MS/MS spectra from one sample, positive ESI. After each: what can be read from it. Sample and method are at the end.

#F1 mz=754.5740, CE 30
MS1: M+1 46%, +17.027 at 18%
m/z 90.4631;0.128 363.2894;1.000(C23H39O3+) 364.2923;0.129 392.2941;0.239(C27H38NO+)
Which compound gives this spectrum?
Ion formula C43H81NO7P+; adduct and structure open. Class: Glycerophospholipids. (p = 0.99). Elutes at 16.1 min.

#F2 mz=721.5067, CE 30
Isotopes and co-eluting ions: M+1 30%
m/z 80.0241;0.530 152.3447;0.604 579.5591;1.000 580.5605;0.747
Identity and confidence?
Best ion formula, uncertain: C44H70N2O4P+. This ion alone may not settle the call. Some main peaks are unassigned, so the spectrum may be mixed. Elutes at 16.2 min.

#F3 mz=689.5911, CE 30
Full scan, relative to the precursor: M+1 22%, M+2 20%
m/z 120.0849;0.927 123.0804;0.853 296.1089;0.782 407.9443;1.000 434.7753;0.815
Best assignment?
Ion formula C43H78NO5+; adduct and structure open. What was isolated is the M+1 isotope of that ion. Elutes at 16.2 min.

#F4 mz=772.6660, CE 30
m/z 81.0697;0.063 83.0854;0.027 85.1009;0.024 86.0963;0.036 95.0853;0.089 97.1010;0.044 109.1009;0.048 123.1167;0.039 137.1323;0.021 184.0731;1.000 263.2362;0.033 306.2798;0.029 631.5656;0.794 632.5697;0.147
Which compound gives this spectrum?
Fragments with one fitting formula: 95.0853 C7H11+, 81.0697 C6H9+. No formula scored well. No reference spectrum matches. The spectrum may be mixed. Elutes at 16.2 min.

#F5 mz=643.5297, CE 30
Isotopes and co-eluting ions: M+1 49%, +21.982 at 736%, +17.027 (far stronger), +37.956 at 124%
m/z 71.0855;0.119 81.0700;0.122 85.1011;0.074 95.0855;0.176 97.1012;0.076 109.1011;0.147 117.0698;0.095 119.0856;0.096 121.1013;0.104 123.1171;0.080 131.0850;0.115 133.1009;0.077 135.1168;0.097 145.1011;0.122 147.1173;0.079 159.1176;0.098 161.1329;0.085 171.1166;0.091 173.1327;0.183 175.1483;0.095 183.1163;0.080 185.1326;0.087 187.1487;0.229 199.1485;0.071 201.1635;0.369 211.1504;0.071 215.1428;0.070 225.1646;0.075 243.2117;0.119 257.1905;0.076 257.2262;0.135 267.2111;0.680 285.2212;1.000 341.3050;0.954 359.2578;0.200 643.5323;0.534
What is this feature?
Fragments with one fitting formula: 171.1166 C13H15+, 145.1011 C11H13+, 135.1168 C10H15+, 133.1009 C10H13+, 131.0850 C10H11+, 121.1013 C9H13+, 119.0856 C9H11+, 117.0698 C9H9+, 109.1011 C8H13+, 97.1012 C7H13+, 95.0855 C7H11+, 85.1011 C6H13+, 81.0700 C6H9+, 71.0855 C5H11+. No formula scored well. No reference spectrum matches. Elutes at 16.2 min.

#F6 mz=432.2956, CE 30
m/z 59.0604;0.141 83.9759;0.118 85.0384;0.124 88.1119;1.000(C5H14N+) 97.0645;0.151(C6H9O+) 99.0441;0.128(C5H7O2+) 159.0657;0.158(C7H11O4+) 281.1637;0.122
Which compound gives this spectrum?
Best ion formula, uncertain: C22H42NO7+. This scan alone may not settle the call. (p = 0.83) The spectrum may be mixed. Elutes at 16.2 min.

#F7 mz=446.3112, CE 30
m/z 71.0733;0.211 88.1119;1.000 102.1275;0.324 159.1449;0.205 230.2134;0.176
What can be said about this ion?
Fragments with one fitting formula: 102.1275 C6H16N+, 88.1119 C5H14N+. Tentative formulas, best first: C23H44NO7+, score 0.39. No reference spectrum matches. The spectrum may be mixed. Elutes at 16.3 min.

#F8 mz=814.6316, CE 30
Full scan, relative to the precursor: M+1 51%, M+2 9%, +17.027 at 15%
m/z 112.8319;0.029 130.5451;0.029 184.0732;1.000(C5H15NO4P+)
What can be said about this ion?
Likely formula C46H88NO8P ([M+H]+, ion C46H89NO8P+). Class: Glycerophospholipids. This scan alone may not settle the call. (p = 0.84). Elutes at 16.3 min.

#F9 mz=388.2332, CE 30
m/z 59.0602;0.173 88.1120;1.000(C5H14N+) 92.8927;0.126 97.0651;0.168(C6H9O+) 135.8812;0.139
Identity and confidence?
Best ion formula, uncertain: C19H34NO7+. This ion alone may not settle the call. (p = 0.63) The spectrum may be mixed. Elutes at 16.3 min.

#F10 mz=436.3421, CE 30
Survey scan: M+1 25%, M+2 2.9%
m/z 57.0698;0.127(C4H9+) 71.0854;0.183(C5H11+) 92.9752;0.054 141.8292;0.055 149.0231;1.000(C8H5O3+) 167.0340;0.203(C8H7O4+)
Annotation?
Likely formula C26H42O4 ([M+NH4]+, ion C26H46NO4+). Class: Benzene and substituted derivatives. (p = 0.93). Elutes at 16.3 min.
Chance of each structure for C26H42O4 [M+NH4]+: Dinonyl phthalate, CCCCCCCCCOC(=O)c1ccccc1C(=O)OCCCCCCCCC: 11%; Octyl decyl phthalate, CCCCCCCCCCOC(=O)c1ccccc1C(=O)OCCCCCCCC: 5%; 1-O-heptyl 2-O-undecyl benzene-1,2-dicarboxylate, CCCCCCCCCCCOC(=O)c1ccccc1C(=O)OCCCCCCC: 4%; bis(2-ethylheptyl) benzene-1,2-dicarboxylate, CCCCCC(CC)COC(=O)c1ccccc1C(=O)OCC(CC)CCCCC: 3%; something else: 77%

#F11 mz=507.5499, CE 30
m/z 59.0603;1.000 71.0854;0.688(C5H11+) 83.0852;0.907(C6H11+) 88.1121;0.643 97.1016;0.832(C7H13+) 111.1166;0.736(C8H15+) 162.9897;0.343 378.8425;0.379
Which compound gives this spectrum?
Best ion formula, uncertain: C35H71O+. (p = 0.64) The spectrum may be mixed. Elutes at 16.3 min.
Chance of each structure for C35H70O [M+H]+: 6-pentatriacontanone, CCCCCCCCCCCCCCCCCCCCCCCCCCCCCC(=O)CCCCC: 5%; 18-pentatriacontanone, CCCCCCCCCCCCCCCCCC(=O)CCCCCCCCCCCCCCCCC: 4%; pentatriacontan-16-one, CCCCCCCCCCCCCCCCCCCC(=O)CCCCCCCCCCCCCCC: 4%; pentatriacontan-8-one, CCCCCCCCCCCCCCCCCCCCCCCCCCCC(=O)CCCCCCC: 4%; something else: 83%

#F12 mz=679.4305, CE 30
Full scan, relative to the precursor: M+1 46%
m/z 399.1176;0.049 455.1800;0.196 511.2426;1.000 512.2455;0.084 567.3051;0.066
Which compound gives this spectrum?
Tentative formulas, best first: C40H59N2O7+, score 0.11. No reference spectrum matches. Elutes at 16.3 min.

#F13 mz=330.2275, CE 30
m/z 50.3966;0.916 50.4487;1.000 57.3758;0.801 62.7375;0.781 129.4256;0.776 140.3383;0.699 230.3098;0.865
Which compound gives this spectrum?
Best ion formula, uncertain: C17H32NO5+. This scan alone may not settle the call. Some main peaks are unassigned, so the spectrum may be mixed. The spectrum may be mixed. Elutes at 16.3 min.

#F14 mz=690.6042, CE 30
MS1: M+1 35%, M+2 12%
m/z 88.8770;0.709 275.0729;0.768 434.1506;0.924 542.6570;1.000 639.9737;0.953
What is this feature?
Reads as inorganic or metal-containing ion. (p = 0.65). Elutes at 16.4 min.

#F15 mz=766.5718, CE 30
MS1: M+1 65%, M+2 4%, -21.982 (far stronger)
m/z 83.0854;0.175(C6H11+) 97.1011;0.236(C7H13+) 111.1169;0.157(C8H15+) 120.9661;0.480 164.0084;0.967(C2H8NNaO4P+) 368.0523;0.124 604.5764;0.948 626.5513;0.209 724.5333;1.000
Best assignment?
Best ion formula, uncertain: C42H82NNaO7P+. (p = 0.62). Elutes at 16.4 min.

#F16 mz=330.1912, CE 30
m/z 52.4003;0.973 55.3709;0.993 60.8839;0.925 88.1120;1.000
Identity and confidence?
Best ion formula, uncertain: C16H28NO6+. This scan alone may not settle the call. Some main peaks are unassigned, so the spectrum may be mixed. The spectrum may be mixed. Elutes at 16.4 min.

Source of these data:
MS platform: Thermo Orbitrap ID-X Tribrid
Sample: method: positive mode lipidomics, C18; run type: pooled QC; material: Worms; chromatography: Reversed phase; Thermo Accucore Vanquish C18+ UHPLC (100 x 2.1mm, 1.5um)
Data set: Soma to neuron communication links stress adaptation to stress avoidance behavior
